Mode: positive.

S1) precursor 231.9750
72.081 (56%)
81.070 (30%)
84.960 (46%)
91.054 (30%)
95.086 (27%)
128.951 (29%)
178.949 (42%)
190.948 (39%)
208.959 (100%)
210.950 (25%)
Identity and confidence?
Reads as inorganic or metal-containing ion. This scan alone may not settle the call. (p = 0.78). tR 1.6 min.

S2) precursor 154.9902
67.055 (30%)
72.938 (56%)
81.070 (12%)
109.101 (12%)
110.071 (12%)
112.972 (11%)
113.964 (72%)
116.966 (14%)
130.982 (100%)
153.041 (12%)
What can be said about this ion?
Likely iron adduct ion: FeC4H7N2O+. This scan alone may not settle the call. (p = 0.92). tR 1.6 min.

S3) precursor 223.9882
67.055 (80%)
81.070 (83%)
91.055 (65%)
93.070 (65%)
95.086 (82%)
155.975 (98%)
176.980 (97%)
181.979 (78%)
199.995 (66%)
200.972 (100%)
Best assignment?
Reads as inorganic or metal-containing ion. This scan alone may not settle the call. (p = 0.78). tR 1.6 min.

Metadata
Organism or sample type: Mus musculus
Acquired on: Q Exactive
Study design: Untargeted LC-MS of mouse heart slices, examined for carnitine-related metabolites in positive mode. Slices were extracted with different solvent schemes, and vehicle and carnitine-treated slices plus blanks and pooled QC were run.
Run details: material: heart slices; method: C8 column, positive mode, Q Exactive; extract: dichloromethane-methanol (3:1)
Project: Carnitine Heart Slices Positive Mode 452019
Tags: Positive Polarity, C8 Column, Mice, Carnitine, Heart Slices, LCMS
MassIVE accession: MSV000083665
